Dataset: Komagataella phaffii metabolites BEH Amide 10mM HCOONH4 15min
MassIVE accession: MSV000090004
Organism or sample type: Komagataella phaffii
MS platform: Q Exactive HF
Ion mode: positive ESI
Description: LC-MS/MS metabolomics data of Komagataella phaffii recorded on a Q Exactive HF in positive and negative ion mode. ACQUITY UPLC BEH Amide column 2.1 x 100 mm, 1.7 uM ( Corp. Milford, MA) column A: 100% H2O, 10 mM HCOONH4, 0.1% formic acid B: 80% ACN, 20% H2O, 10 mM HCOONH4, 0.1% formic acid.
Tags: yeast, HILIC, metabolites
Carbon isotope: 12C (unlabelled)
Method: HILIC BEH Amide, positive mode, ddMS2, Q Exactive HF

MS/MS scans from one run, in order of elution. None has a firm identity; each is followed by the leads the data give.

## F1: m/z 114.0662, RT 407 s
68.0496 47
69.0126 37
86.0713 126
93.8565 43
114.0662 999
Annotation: C4H8N3O+; most likely C4H7N3O as [M+H]+. No structure assigned.

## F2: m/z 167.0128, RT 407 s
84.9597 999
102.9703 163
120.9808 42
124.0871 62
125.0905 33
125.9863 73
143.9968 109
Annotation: Reads as inorganic or metal-containing ion. (p = 0.80)

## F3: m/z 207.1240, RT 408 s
83.0604 97 C4H7N2+
124.0870 164 C6H10N3+
148.0868 120 C8H10N3+
165.1136 999 C8H13N4+
166.0976 193 C8H12N3O+
207.1242 207 C10H15N4O+ (precursor)
Annotation: C10H15N4O+; most likely C10H14N4O as [M+H]+. No structure assigned. (p = 0.81)

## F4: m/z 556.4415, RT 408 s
57.0700 45 C4H9+
80.9959 33
89.0597 999 C4H9O2+
101.0397 33
133.0860 703 C6H13O3+
177.1121 147 C8H17O4+
478.5181 35
Annotation: [M+NH4]+ of C28H58O9; a weak lead is Octaethylene glycol monododecyl ether, CCCCCCCCCCCCOCCOCCOCCOCCOCCOCCOCCOCCO or something close to it. (p = 0.52).
Ranked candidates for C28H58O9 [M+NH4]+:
Octaethylene glycol monododecyl ether, CCCCCCCCCCCCOCCOCCOCCOCCOCCOCCOCCOCCO, p=41%
not listed, p=59%

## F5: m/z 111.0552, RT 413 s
51.9502 39
82.0526 137
83.0603 438 C4H7N2+
93.0445 57 C5H5N2+
111.0553 999 C5H7N2O+ (precursor)
Annotation: [M+H]+ of C5H6N2O, probably Imidazole-4-acetaldehyde, O=CCc1c[nH]cn1. Class: Azoles. (p = 0.78).
Ranked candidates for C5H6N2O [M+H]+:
Imidazole-4-acetaldehyde, O=CCc1c[nH]cn1, p=78%
not listed, p=22%

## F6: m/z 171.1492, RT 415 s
55.8959 60
72.0445 361 C3H6NO+
88.9525 165
89.0710 602 C3H9N2O+
116.9537 57
148.0269 83
171.1493 999 C9H19N2O+ (precursor)
Annotation: [M+H]+ of C9H18N2O; a weak lead is 3-Cyclohexyl-1,1-dimethylurea, CN(C)C(=O)NC1CCCCC1 or something close to it. (p = 0.55).
Ranked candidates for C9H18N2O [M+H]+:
3-Cyclohexyl-1,1-dimethylurea, CN(C)C(=O)NC1CCCCC1, p=32%
not listed, p=68%

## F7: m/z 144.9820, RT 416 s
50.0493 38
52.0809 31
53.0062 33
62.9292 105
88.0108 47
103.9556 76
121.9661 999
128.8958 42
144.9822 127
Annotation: Reads as inorganic or metal-containing ion. (p = 0.80)

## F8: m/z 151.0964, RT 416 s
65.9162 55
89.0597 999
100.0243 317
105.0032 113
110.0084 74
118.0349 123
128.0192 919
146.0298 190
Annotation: Tentatively Triethylene glycol, OCCOCCOCCO (C6H14O4, [M+H]+). Some main peaks are unassigned, so the spectrum may be mixed.

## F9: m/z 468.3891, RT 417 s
81.0325 49 C5H5O+
89.0597 999
133.0859 762
177.1122 160
195.1227 45 C8H19O5+
201.1987 43
214.9913 44
239.1489 48 C10H23O6+
283.1752 152 C12H27O7+
Annotation: C24H54NO7+; most likely C24H50O7 as [M+NH4]+. No structure assigned. (p = 0.83).
Ranked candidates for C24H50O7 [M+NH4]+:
Hexaethylene glycol monododecyl ether, CCCCCCCCCCCCOCCOCCOCCOCCOCCOCCO, p=21%
CCCCCCCCCCC(C)OCCOCCOCCOCCOCCOCCO (in silico), p=5%
not listed, p=74%

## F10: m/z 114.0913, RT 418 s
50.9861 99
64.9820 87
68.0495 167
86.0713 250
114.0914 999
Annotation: C6H12NO+; most likely C6H11NO as [M+H]+. No structure assigned.

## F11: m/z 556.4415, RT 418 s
57.0701 41 C4H9+
66.9071 35
75.0708 31
89.0597 999 C4H9O2+
133.0860 844 C6H13O3+
177.1125 115 C8H17O4+
220.0808 33
303.2241 38
Annotation: [M+NH4]+ of C28H58O9; a weak lead is Octaethylene glycol monododecyl ether, CCCCCCCCCCCCOCCOCCOCCOCCOCCOCCOCCOCCO or something close to it. Class: Organooxygen compounds. (p = 0.52).
Ranked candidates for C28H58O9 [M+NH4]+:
Octaethylene glycol monododecyl ether, CCCCCCCCCCCCOCCOCCOCCOCCOCCOCCOCCOCCO, p=41%
not listed, p=59%

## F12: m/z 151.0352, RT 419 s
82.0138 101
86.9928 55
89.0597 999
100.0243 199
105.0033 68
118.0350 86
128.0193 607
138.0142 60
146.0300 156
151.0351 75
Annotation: Likely magnesium adduct ion: MgC5H7N2O2+. (p = 0.60)

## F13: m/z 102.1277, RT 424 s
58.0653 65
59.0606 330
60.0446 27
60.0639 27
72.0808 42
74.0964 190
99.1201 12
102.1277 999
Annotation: The ion is C6H16N+.

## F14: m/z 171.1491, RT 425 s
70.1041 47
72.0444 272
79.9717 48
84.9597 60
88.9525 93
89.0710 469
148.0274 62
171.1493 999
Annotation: By mass alone: 89.0710 C3H9N2O+, 72.0444 C3H6NO+. Tentative formulas, best first: C9H19N2O+ (49% of fragment height). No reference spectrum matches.

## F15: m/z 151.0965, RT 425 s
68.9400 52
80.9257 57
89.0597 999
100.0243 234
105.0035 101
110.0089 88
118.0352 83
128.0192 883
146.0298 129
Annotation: Tentatively Triethylene glycol, OCCOCCOCCO (C6H14O4, [M+H]+). Some main peaks are unassigned, so the spectrum may be mixed.

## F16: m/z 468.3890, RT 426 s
55.8904 43
71.0855 46 C5H11+
85.1011 70 C6H13+
89.0597 999
133.0859 699
177.1124 152
283.1756 194 C12H27O7+
319.2405 42
325.2244 42
460.0073 42
Annotation: C24H54NO7+; most likely C24H50O7 as [M+NH4]+. No structure assigned. Class: Organooxygen compounds. (p = 0.88).
Ranked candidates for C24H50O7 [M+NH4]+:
Hexaethylene glycol monododecyl ether, CCCCCCCCCCCCOCCOCCOCCOCCOCCOCCO, p=9%
CCCCCCCCCCC(C)OCCOCCOCCOCCOCCOCCO (in silico), p=5%
CCCCCCCC(CCCC)OCCOCCOCCOCCOCCOCCO, p=4%
not listed, p=82%

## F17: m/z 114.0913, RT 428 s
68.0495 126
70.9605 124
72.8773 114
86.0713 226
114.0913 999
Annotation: C6H12NO+; most likely C6H11NO as [M+H]+. No structure assigned.

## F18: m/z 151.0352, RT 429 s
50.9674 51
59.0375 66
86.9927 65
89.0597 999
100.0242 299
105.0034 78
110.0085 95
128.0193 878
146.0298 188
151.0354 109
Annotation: Likely magnesium adduct ion: MgC5H7N2O2+. (p = 0.60)

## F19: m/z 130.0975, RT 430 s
57.0701 478 C4H9+
59.0606 365 C2H7N2+
70.0652 521 C4H8N+
71.0491 428 C4H7O+
74.0964 999 C4H12N+
84.0444 734 C4H6NO+
84.0806 306
130.0975 231 C5H12N3O+ (precursor)
Annotation: Ion formula probably C5H12N3O+. This spectrum alone may not be enough to confirm it. (p = 0.84)

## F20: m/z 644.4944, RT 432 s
87.0442 73 C4H7O2+
89.0597 999 C4H9O2+
133.0859 635 C6H13O3+
177.1124 144 C8H17O4+
207.0172 42
284.8688 55
471.2249 39
536.1412 40
561.9321 46
Annotation: C32H70NO11+; most likely C32H66O11 as [M+NH4]+. No structure assigned. Class: Organooxygen compounds. (p = 0.87).
Ranked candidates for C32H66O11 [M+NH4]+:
CCCCCCCCCCCCOCCOCCOCCOCCOCCOCCOCCOCCOCCOCCO, p=20%
CC(C)CC(C)CC(CC(C)C)OCCOCCOCCOCCOCCOCCOCCOCCOCCOCCO, p=6%
CCCCCCCCCCC(C)OCCOCCOCCOCCOCCOCCOCCOCCOCCOCCO (in silico), p=4%
not listed, p=70%

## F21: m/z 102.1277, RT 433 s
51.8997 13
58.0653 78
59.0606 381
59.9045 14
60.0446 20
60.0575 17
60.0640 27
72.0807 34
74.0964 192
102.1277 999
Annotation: The ion is C6H16N+.

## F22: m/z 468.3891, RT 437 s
71.0855 65 C5H11+
89.0597 999
133.0859 733
161.9498 42
162.0703 43
177.1123 189
195.1227 53 C8H19O5+
201.8718 44
283.1746 138 C12H27O7+
Annotation: C24H54NO7+; most likely C24H50O7 as [M+NH4]+. No structure assigned. Class: Organooxygen compounds. (p = 0.89).
Ranked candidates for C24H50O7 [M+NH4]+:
Hexaethylene glycol monododecyl ether, CCCCCCCCCCCCOCCOCCOCCOCCOCCOCCO, p=9%
CCCCCCCCCCC(C)OCCOCCOCCOCCOCCOCCO (in silico), p=5%
CCCCCCCC(CCCC)OCCOCCOCCOCCOCCOCCO, p=4%
not listed, p=82%

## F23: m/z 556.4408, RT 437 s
55.9660 30
84.9726 47
89.0597 999 C4H9O2+
133.0859 685 C6H13O3+
177.1119 127 C8H17O4+
184.0876 34
238.9080 36
267.8640 33
378.8628 44
Annotation: [M+NH4]+ of C28H58O9; a weak lead is Octaethylene glycol monododecyl ether, CCCCCCCCCCCCOCCOCCOCCOCCOCCOCCOCCOCCO or something close to it. Class: Organooxygen compounds. (p = 0.52).
Ranked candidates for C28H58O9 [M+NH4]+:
Octaethylene glycol monododecyl ether, CCCCCCCCCCCCOCCOCCOCCOCCOCCOCCOCCOCCO, p=42%
not listed, p=58%

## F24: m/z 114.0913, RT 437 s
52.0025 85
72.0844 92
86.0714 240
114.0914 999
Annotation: Ion formula probably C6H12NO+.

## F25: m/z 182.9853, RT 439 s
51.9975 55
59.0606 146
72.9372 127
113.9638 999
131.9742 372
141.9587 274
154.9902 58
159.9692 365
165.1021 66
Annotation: Reads as inorganic or metal-containing ion. (p = 0.80)

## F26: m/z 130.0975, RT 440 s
52.9767 166
57.0700 500 C4H9+
59.0605 358 C2H7N2+
60.0557 203
70.0651 656 C4H8N+
71.0491 297 C4H7O+
74.0965 999 C4H12N+
84.0443 440 C4H6NO+
Annotation: The ion is C5H12N3O+. This scan alone may not settle the call. (p = 0.97)

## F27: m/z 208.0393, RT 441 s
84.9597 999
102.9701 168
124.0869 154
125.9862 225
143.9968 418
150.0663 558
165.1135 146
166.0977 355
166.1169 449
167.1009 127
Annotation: Likely calcium adduct ion: CaC7H10N3O2+. This scan alone may not settle the call. (p = 0.79)

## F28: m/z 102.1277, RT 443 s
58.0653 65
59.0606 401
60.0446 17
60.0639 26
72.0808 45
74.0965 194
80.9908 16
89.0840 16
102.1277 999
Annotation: The ion is C6H16N+.

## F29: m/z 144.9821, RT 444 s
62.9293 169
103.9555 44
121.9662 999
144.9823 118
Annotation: Reads as inorganic or metal-containing ion. (p = 0.80)

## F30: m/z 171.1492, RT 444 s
72.0444 276 C3H6NO+
79.0105 48
83.0855 57 C6H11+
84.9597 101
88.9525 139
89.0709 526 C3H9N2O+
116.8972 49
148.0275 111
171.1492 999 C9H19N2O+ (precursor)
Annotation: [M+H]+ of C9H18N2O; a weak lead is 3-Cyclohexyl-1,1-dimethylurea, CN(C)C(=O)NC1CCCCC1 or something close to it. (p = 0.55).
Ranked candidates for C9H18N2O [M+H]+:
3-Cyclohexyl-1,1-dimethylurea, CN(C)C(=O)NC1CCCCC1, p=32%
not listed, p=68%

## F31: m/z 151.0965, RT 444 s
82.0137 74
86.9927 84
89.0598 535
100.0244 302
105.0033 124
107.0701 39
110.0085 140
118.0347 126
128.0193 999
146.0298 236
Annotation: The ion is C6H15O4+. Some main peaks are unassigned, so the spectrum may be mixed.

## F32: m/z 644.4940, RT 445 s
87.0441 60 C4H7O2+
89.0597 999 C4H9O2+
133.0860 698 C6H13O3+
177.1125 162 C8H17O4+
232.0905 48
282.1751 50
522.1301 58
548.6648 55
555.2217 47
623.2203 57
Annotation: C32H70NO11+; most likely C32H66O11 as [M+NH4]+. No structure assigned. (p = 0.86).
Ranked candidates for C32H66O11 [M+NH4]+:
CCCCCCCCCCCCOCCOCCOCCOCCOCCOCCOCCOCCOCCOCCO, p=20%
CC(C)CC(C)CC(CC(C)C)OCCOCCOCCOCCOCCOCCOCCOCCOCCOCCO, p=6%
CCCCCCCCCCC(C)OCCOCCOCCOCCOCCOCCOCCOCCOCCOCCO (in silico), p=4%
not listed, p=70%

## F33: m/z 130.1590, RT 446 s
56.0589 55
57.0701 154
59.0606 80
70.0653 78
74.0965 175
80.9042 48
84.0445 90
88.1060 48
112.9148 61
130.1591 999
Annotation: The ion is C8H20N+.

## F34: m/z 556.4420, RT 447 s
55.9321 34
59.9362 31
89.0597 999 C4H9O2+
105.9260 35
133.0860 673 C6H13O3+
177.1124 150 C8H17O4+
303.2179 51
305.1477 35
333.7492 36
375.4479 38
Annotation: [M+NH4]+ of C28H58O9; a weak lead is Octaethylene glycol monododecyl ether, CCCCCCCCCCCCOCCOCCOCCOCCOCCOCCOCCOCCO or something close to it. Class: Organooxygen compounds. (p = 0.52).
Ranked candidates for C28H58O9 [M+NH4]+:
Octaethylene glycol monododecyl ether, CCCCCCCCCCCCOCCOCCOCCOCCOCCOCCOCCOCCO, p=41%
not listed, p=59%
